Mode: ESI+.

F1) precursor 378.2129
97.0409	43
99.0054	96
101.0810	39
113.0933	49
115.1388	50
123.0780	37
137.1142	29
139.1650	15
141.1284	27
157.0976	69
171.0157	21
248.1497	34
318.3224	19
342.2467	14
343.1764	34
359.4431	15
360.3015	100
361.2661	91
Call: Mass differences fit H2O + NH3 to 343.1764. Small ions: 157.0976 C7H13N2O2+, 141.1284 C9H17O+. Observed at 5.0 min.

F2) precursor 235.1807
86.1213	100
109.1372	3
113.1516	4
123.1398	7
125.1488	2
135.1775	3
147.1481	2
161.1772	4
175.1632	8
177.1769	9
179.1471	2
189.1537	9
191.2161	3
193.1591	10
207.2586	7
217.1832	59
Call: Tentative composition C14H23N2O+. A better scan would help confirm this. Much of the strong signal is not assigned to this ion. Observed at 4.2 min.

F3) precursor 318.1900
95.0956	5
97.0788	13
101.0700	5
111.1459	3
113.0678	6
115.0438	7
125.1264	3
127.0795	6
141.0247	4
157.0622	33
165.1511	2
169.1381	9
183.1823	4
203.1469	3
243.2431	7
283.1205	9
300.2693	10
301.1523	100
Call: Composition C15H28NO6+; not identified further. A better scan would help confirm this. Observed at 4.2 min.

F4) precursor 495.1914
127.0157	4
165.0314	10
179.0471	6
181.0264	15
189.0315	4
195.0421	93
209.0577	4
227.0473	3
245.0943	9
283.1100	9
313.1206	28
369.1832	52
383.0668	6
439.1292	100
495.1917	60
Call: Mass differences fit C4H8 to 439.1292. Tentative formulas, best first: C21H37O9P2+ (score 0.78, explains 100%). If right, neutral C21H36O9P2, [M+H]+. Under C21H37O9P2+: fragments: 439.1292 C17H29O9P2+, 383.0668 C13H21O9P2+, 369.1832 C19H30O5P+, 313.1206 C15H22O5P+, 283.1100 C14H20O4P+, 245.0943 C11H18O4P+, 209.0577 C7H14O5P+, 195.0421 C6H12O5P+, 189.0315 C7H10O4P+, 181.0264 C5H10O5P+, 179.0471 C6H12O4P+, 165.0314 C5H10O4P+, 127.0157 C2H8O4P+. Observed at 4.7 min.

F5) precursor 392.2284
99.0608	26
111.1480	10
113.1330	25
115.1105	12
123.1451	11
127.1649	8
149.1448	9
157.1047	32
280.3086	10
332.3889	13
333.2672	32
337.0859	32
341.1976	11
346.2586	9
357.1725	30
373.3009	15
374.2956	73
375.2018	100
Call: Tentative composition C18H34NO8+. A better scan would help confirm this. Observed at 5.1 min.

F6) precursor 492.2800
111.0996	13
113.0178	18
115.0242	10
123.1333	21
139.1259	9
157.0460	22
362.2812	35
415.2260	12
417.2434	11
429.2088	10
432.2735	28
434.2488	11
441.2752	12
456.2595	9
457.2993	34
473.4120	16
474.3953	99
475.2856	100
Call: Composition C23H42NO10+; not identified further. A better scan would help confirm this. Observed at 3.8 min.

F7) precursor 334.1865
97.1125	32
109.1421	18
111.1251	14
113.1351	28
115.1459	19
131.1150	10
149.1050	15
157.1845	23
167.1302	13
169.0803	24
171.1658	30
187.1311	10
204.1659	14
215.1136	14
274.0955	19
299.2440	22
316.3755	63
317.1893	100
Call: Composition C15H28NO7+; not identified further. A better scan would help confirm this. Much of the strong signal is not assigned to this ion. Observed at 5.0 min.

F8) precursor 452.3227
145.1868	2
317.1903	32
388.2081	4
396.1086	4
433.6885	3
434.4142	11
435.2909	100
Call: Composition C22H46NO8+; not identified further. A better scan would help confirm this. Observed at 5.1 min.

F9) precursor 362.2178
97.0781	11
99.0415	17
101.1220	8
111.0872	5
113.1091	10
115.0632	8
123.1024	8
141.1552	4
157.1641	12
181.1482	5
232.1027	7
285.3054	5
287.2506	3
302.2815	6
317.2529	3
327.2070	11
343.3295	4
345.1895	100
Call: Composition C17H32NO7+; not identified further. A better scan would help confirm this. Observed at 5.0 min.

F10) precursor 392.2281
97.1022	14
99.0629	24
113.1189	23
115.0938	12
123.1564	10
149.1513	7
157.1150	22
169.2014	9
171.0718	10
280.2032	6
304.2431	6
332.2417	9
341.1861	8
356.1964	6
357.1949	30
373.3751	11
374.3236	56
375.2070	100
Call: Tentative composition C18H34NO8+. A better scan would help confirm this. Observed at 4.0 min.

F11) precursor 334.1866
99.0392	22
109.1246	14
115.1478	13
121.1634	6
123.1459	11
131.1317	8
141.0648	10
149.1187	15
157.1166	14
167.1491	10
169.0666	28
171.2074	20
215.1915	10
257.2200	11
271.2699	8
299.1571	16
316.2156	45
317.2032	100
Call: Composition C15H28NO7+; not identified further. A better scan would help confirm this. Much of the strong signal is not assigned to this ion. Observed at 3.7 min.

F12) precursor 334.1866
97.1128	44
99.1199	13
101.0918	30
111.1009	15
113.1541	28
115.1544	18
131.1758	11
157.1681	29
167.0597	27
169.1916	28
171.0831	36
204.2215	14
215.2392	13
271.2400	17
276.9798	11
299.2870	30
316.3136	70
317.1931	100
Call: Composition C15H28NO7+; not identified further. A better scan would help confirm this. Much of the strong signal is not assigned to this ion. Observed at 4.6 min.

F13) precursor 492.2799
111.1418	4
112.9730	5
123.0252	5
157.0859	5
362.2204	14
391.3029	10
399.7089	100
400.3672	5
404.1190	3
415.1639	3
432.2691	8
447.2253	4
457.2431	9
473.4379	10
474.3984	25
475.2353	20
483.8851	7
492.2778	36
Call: Composition C23H42NO10+; not identified further. A better scan would help confirm this. Much of the strong signal is not assigned to this ion. Observed at 4.9 min.

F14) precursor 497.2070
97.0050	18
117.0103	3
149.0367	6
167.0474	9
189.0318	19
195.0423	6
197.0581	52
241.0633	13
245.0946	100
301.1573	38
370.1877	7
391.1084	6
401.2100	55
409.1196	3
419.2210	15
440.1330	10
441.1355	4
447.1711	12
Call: Likely calcium adduct ion: CaC18H39N3O8S+. Observed at 4.5 min.

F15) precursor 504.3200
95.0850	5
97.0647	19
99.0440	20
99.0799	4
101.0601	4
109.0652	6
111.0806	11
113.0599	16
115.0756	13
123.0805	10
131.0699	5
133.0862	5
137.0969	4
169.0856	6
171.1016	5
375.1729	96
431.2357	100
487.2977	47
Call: Small ions: 133.0862 C6H13O3+, 123.0805 C8H11O+, 115.0756 C6H11O2+, 113.0599 C6H9O2+, 111.0806 C7H11O+, 109.0652 C7H9O+, 95.0850 C7H11+. Observed at 5.1 min.

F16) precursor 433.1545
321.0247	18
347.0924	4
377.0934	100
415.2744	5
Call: Mass differences fit C4H8 to 377.0934. Tentative formulas, best first: C20H25N4O5S+ (score 0.26, explains 62%). Observed at 4.4 min.

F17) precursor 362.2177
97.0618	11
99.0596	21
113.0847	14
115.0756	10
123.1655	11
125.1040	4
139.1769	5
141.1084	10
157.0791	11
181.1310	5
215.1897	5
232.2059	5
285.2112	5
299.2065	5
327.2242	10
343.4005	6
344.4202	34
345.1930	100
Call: Composition C17H32NO7+; not identified further. A better scan would help confirm this. Observed at 4.7 min.

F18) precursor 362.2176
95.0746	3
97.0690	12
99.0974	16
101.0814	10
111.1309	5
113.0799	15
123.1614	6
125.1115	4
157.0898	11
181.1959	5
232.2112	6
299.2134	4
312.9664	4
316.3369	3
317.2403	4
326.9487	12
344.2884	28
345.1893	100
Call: Composition C17H32NO7+; not identified further. A better scan would help confirm this. Observed at 3.9 min.

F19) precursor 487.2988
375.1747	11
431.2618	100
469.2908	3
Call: Composition C29H44O4P+; not identified further. A better scan would help confirm this. Much of the strong signal is not assigned to this ion. Observed at 5.1 min.

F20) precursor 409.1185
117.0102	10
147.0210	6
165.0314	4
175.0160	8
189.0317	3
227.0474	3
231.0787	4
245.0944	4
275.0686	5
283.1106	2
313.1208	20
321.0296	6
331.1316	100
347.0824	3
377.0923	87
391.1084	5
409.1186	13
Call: Reads as metal adduct ion. Observed at 4.3 min.

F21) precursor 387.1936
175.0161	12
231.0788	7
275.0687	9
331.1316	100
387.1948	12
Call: Mass differences fit C4H8 to 331.1316. Tentative formulas, best first: C19H32O6P+ (score 0.55, explains 100%); C24H28NaO3+ (score 0.09, explains 100%). If right, neutral C19H31O6P, [M+H]+. Under C19H32O6P+: peaks explained: 331.1316 C15H24O6P+, 275.0687 C11H16O6P+, 231.0788 C10H16O4P+, 175.0161 C6H8O4P+. Observed at 4.2 min.

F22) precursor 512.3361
104.1071	39 <C5H14NO+>
184.0739	100 <C5H15NO4P+>
258.1109	2
311.2590	2
494.3257	11 <C24H49NO7P+ (H2O lost)>
512.3357	36 <C24H51NO8P+ (precursor)>
Call: A weak lead: LPC 16:0;O, C24H50NO8P, [M+H]+. Observed at 3.7 min.

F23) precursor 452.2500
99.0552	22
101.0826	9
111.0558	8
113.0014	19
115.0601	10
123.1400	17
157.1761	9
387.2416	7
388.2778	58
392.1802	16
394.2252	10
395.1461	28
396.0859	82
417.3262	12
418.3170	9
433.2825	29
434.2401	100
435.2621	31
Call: Mass differences fit H2O to 434.2401. Small ions: 111.0558 C5H7N2O+, 99.0552 C4H7N2O+. Observed at 3.7 min.

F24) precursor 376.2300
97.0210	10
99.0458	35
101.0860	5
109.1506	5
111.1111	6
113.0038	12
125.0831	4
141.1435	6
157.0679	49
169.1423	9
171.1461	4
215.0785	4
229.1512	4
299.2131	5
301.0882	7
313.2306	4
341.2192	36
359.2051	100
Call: Mass differences fit NH3 to 359.2051. Tentative formulas, best first: C22H34NO2S+ (score 0.32, explains 38%). Observed at 3.6 min.

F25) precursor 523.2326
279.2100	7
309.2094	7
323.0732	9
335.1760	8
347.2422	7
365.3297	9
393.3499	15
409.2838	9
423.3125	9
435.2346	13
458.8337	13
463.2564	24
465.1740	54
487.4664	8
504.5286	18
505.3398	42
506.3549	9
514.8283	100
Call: Tentative composition C28H36NaO8+. A better scan would help confirm this. Much of the strong signal is not assigned to this ion. Observed at 4.0 min.

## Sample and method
Mass spectrometer: LTQ Velos ETD
Preparation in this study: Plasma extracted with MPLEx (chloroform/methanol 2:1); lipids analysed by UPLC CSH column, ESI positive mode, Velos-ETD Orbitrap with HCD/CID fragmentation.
Method: LC-MS/MS lipidomics, positive mode
Run type: pooled QC
Study: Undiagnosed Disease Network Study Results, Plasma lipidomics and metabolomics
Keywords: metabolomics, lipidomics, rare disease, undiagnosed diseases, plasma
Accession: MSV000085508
